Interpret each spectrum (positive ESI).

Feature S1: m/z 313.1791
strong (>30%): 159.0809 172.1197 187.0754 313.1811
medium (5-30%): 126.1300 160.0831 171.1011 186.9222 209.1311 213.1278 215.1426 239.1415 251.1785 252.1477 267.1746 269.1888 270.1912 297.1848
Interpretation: The ion is C20H25O3+. This scan alone may not settle the call. Observed at 5.4 min.

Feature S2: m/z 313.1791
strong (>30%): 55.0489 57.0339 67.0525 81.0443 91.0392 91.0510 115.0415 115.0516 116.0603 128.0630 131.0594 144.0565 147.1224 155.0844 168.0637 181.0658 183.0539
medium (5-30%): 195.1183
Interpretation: The ion is C20H25O3+. This scan alone may not settle the call. Some main peaks are unassigned, so the spectrum may be mixed. Observed at 5.3 min.

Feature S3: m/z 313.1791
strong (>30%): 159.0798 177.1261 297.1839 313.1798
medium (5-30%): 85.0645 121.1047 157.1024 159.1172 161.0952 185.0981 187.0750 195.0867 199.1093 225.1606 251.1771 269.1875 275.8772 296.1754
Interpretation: The ion is C20H25O3+. This scan alone may not settle the call. Observed at 5.5 min.

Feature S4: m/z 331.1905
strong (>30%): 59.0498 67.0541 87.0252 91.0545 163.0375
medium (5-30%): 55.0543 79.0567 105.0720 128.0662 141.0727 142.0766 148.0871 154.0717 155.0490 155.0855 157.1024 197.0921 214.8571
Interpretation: The ion is C20H27O4+. Observed at 5.5 min.

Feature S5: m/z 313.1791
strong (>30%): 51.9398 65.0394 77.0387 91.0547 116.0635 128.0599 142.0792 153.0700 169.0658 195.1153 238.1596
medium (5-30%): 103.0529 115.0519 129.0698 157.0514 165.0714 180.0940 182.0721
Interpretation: Ion formula probably C20H25O3+. Observed at 5.5 min.

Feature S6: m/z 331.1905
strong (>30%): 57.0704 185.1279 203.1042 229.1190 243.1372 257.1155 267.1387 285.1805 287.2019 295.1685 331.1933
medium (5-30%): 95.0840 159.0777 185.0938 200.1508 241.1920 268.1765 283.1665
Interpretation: C20H27O4+; most likely C20H26O4 as [M+H]+. No structure assigned. Observed at 5.5 min.

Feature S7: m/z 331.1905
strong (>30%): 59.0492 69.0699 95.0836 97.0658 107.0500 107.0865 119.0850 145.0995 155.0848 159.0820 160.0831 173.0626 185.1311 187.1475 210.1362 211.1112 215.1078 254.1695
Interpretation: C20H27O4+; most likely C20H26O4 as [M+H]+. No structure assigned. Observed at 5.4 min.

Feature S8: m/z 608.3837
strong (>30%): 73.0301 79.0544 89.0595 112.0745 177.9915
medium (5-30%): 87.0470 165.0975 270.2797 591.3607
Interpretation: By mass alone: 89.0595 C4H9O2+, 79.0544 C6H7+. Commonly read as 89.0595 (polyethylene glycol unit), though other structures fit. No confident formula. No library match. Observed at 5.5 min.

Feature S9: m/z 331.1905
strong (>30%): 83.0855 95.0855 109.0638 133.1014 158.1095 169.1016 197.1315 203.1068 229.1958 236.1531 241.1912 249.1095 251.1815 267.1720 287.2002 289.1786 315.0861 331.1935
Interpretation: Precursor loses C2H2O to 289.1786, CO2 to 287.2002. Candidate ion formulas, none certain: C20H27O4+, score 0.53. Top candidate: [M+H]+ of C20H26O4. Under C20H27O4+: main product ions: 287.2002 C19H27O2+, 229.1958 C17H25+, 203.1068 C13H15O2+, 169.1016 C13H13+, 133.1014 C10H13+, 95.0855 C7H11+, 83.0855 C6H11+. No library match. Observed at 5.4 min.

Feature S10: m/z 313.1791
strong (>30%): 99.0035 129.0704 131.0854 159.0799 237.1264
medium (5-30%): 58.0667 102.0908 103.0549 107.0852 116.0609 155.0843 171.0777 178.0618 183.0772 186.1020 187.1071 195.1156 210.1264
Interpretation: The ion is C20H25O3+. This scan alone may not settle the call. Estimated probability 0.96. Observed at 5.3 min.
Peak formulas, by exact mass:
- 237.1264: C17H17O+ loss of C3H8O2
- 178.0618: C10H10O3+•
- 159.0799: C11H11O+ loss of C9H14O2
- 131.0854: C10H11+ loss of C10H14O3
- 129.0704: C10H9+ loss of C10H16O3
- 107.0852: C8H11+
- 103.0549: C8H7+

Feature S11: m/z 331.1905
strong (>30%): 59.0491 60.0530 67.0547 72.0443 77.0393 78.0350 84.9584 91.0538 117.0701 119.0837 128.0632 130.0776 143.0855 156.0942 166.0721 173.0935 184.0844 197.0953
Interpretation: The ion is C20H27O4+. Observed at 5.4 min.

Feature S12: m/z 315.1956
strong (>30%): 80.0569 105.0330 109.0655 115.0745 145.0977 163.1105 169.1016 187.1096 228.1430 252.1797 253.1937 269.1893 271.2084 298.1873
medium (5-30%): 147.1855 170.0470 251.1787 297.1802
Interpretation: Precursor loses CH2O2 to 269.1893, CH2O2 + H2O to 251.1787. By mass alone: 169.1016 C13H13+. No confident formula. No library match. Observed at 5.5 min.

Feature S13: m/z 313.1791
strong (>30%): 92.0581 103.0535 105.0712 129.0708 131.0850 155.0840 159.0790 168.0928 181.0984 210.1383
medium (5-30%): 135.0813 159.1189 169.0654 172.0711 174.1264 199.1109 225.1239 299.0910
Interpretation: Ion formula probably C20H25O3+. This scan alone may not settle the call. Observed at 5.4 min.

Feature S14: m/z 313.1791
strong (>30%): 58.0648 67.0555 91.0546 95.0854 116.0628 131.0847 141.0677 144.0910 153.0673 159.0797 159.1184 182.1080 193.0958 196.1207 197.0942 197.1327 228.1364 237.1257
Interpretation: The ion is C20H25O3+. This scan alone may not settle the call. Observed at 5.4 min.

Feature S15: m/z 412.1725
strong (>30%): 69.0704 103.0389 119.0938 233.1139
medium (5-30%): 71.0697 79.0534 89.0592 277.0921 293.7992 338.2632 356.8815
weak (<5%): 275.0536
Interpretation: By mass alone: 103.0389 C4H7O3+, 89.0592 C4H9O2+, 69.0704 C5H9+. Commonly read as 89.0592 (polyethylene glycol unit), though other structures fit. Candidate ion formulas, none certain: C19H30N3O3S2+, score 0.20. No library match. Observed at 5.5 min.

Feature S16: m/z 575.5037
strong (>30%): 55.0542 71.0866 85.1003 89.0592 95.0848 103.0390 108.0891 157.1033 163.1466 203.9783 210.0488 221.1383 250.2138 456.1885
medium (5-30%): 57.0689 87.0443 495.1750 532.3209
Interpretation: Ion formula probably C37H67O4+. Observed at 5.4 min.

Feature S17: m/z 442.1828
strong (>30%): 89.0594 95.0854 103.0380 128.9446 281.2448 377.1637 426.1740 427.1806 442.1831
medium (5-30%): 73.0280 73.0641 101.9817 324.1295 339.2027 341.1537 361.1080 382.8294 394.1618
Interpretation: By mass alone: 95.0854 C7H11+, 89.0594 C4H9O2+, 73.0280 C3H5O2+. Commonly read as 89.0594 (polyethylene glycol unit), though other structures fit. No confident formula. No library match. Observed at 5.5 min.

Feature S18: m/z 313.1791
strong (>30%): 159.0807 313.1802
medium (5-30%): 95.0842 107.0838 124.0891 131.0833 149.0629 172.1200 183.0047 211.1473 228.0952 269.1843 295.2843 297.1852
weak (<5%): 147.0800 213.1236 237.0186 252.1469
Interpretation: Ion formula probably C20H25O3+. Observed at 5.3 min.

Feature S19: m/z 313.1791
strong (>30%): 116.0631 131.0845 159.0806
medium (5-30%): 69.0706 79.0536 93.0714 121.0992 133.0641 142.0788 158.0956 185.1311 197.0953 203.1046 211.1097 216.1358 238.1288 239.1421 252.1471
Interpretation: The ion is C20H25O3+. This scan alone may not settle the call. Observed at 5.4 min.

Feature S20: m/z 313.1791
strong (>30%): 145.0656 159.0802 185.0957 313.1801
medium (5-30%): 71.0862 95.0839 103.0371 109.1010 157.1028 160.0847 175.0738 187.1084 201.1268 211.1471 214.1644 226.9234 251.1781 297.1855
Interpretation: The ion is C20H25O3+. This scan alone may not settle the call. Observed at 5.4 min.

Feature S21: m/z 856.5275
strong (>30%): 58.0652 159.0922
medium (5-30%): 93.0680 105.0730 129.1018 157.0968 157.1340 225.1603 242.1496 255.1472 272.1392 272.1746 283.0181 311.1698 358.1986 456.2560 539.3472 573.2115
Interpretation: By mass alone: 159.0922 C10H11N2+, 157.1340 C8H17N2O+, 157.0968 C7H13N2O2+, 129.1018 C6H13N2O+, 58.0652 C3H8N+. Commonly read as 159.0922 (tryptophan immonium), though other structures fit. No confident formula. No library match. Observed at 5.3 min.

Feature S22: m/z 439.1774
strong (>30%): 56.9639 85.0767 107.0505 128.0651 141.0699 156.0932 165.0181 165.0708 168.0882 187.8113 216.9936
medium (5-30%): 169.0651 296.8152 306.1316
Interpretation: By mass alone: 168.0882 C6H10N5O+, 141.0699 C11H9+. No confident formula. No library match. Observed at 5.4 min.

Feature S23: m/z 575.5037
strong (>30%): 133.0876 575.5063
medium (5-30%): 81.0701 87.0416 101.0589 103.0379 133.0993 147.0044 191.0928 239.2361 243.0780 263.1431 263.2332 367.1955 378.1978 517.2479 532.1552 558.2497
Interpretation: The ion is C37H67O4+. This scan alone may not settle the call. Observed at 5.4 min.

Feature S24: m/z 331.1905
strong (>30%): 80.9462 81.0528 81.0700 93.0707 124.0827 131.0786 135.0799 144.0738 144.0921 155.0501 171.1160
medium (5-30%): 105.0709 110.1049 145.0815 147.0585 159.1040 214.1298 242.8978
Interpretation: C20H27O4+; most likely C20H26O4 as [M+H]+. No structure assigned. Some main peaks are unassigned, so the spectrum may be mixed. Observed at 5.4 min.

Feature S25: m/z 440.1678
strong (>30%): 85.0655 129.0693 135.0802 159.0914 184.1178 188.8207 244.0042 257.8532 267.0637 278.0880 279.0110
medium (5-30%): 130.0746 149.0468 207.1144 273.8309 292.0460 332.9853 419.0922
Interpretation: By mass alone: 159.0914 C10H11N2+, 135.0802 C9H11O+, 129.0693 C10H9+. Commonly read as 159.0914 (tryptophan immonium), though other structures fit. No confident formula. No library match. Observed at 5.4 min.

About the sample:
Sample origin: Tolypocladium inflatum
Acquired on: 6545 Q-TOF LC/MS
Study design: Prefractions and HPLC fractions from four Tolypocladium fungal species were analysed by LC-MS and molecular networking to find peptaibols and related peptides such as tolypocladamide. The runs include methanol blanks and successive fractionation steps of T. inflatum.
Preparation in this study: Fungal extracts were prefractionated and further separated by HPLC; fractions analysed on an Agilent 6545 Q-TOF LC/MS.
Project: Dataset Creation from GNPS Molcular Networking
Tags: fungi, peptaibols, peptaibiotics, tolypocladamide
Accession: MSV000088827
